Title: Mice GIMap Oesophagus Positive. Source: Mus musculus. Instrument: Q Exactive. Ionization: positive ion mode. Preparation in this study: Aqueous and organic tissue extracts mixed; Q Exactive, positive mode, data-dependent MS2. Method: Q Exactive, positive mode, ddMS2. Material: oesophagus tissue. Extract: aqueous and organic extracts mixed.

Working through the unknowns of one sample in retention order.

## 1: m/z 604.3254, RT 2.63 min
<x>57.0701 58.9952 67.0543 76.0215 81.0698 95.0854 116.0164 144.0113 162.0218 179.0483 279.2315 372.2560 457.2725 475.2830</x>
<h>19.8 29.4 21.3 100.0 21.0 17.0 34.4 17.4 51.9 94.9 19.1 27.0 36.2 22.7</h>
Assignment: Losses from the precursor: C5H7NO3 to 475.2830. Likely formula C28H49N3O9S ([M+H]+, ion C28H50N3O9S+).

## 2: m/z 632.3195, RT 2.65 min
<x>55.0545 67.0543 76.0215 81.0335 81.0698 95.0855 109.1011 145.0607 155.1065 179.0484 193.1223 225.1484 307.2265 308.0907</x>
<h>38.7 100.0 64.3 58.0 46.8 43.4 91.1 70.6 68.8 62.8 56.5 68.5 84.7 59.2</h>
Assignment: Likely formula C29H49N3O10S ([M+H]+, ion C29H50N3O10S+).
Chance of each structure for C29H49N3O10S [M+H]+: CCCCCC(O)C(C=CC(=O)CCCCCCCC(=O)OC)SCC(NC(=O)CCC(N)C(=O)O)C(=O)NCC(=O)O (in silico): 7%; CCC=CCC=CC(SCC(NC(=O)CCC(N)C(=O)O)C(=O)NCC(=O)O)C(O)C(O)CCCCCCCC(=O)OC (in silico): 3%; not listed: 90%

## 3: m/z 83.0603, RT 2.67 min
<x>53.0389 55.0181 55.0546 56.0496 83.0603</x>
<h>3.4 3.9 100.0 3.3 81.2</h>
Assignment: Likely formula C4H6N2 ([M+H]+, ion C4H7N2+).

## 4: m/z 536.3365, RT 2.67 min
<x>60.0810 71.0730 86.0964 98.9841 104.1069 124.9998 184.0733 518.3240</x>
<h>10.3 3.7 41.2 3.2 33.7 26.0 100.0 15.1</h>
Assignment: Tentatively the lipid LPC 18:2;O (C26H50NO8P, [M+H]+).

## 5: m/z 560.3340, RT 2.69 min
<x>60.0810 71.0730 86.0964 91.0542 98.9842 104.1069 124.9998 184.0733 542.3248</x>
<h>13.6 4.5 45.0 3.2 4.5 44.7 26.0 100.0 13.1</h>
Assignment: Losses from the precursor: H2O to 542.3248. Likely formula C28H50NO8P ([M+H]+, ion C28H51NO8P+).

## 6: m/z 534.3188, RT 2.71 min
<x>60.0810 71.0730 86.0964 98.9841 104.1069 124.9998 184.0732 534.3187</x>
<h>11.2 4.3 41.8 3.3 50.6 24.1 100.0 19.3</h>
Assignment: Likely the lipid PC 18:2 (C26H48NO8P, [M+H]+).

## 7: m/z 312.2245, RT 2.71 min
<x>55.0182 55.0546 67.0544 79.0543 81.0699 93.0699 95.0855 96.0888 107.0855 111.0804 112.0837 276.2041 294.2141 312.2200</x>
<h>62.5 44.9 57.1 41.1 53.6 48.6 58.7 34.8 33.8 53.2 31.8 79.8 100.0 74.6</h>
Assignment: Losses from the precursor: H2O to 294.2141, 2 H2O to 276.2041. Best ion formula, uncertain: C18H31O4+. What was isolated is the M+1 isotope of that ion.

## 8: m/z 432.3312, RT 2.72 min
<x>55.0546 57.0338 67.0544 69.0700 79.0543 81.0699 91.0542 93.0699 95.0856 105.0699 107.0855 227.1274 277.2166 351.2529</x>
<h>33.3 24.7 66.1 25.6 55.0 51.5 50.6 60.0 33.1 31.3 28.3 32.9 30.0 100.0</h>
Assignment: Best ion formula, uncertain: C23H46NO6+. This ion alone may not settle the call.

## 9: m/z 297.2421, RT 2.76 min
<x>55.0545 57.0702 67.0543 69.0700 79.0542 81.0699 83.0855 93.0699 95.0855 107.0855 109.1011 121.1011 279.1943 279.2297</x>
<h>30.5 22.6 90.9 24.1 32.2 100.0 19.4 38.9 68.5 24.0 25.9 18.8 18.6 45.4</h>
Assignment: Tentatively the lipid FA 18:1;O2 (C18H34O4, [M+H-H2O]+).

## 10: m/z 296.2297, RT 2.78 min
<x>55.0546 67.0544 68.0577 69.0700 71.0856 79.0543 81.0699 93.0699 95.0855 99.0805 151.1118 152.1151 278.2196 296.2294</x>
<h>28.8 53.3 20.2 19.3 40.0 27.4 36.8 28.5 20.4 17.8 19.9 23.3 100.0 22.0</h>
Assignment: Losses from the precursor: H2O to 278.2196. The ion is C18H31O3+. What was isolated is the M+1 isotope of that ion.

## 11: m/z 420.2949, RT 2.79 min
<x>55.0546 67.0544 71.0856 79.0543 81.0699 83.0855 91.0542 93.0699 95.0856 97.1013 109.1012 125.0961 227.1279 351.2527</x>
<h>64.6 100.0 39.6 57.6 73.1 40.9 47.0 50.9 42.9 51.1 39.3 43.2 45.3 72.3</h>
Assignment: Best ion formula, uncertain: C21H42NO7+.

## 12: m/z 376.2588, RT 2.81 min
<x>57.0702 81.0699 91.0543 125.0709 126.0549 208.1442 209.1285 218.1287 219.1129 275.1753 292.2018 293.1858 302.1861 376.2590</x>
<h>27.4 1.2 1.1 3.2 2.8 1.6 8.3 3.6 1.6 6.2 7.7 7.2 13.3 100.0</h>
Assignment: [M+H]+ of C21H33N3O3, probably CC(C)(C)C(=O)Nc1cc(NC(=O)C(C)(C)C)cc(NC(=O)C(C)(C)C)c1.
Chance of each structure for C21H33N3O3 [M+H]+: CC(C)(C)C(=O)Nc1cc(NC(=O)C(C)(C)C)cc(NC(=O)C(C)(C)C)c1: 75%; not listed: 25%

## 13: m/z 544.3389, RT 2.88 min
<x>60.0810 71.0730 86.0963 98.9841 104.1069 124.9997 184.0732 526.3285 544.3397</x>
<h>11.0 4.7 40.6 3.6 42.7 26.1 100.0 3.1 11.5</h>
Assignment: Best ion formula, uncertain: C26H52NNaO7P+. This ion alone may not settle the call.

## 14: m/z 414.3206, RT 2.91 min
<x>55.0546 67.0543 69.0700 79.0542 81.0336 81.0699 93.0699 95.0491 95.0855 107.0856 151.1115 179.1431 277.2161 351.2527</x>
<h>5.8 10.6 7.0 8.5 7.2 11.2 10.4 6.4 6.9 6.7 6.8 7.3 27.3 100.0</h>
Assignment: Best ion formula, uncertain: C23H44NO5+. A better scan would help confirm this.

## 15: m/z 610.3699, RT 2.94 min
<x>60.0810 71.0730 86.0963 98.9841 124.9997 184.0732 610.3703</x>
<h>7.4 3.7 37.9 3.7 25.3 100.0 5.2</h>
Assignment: Tentatively the lipid PC 21:1;O2 (C29H56NO10P, [M+H]+).
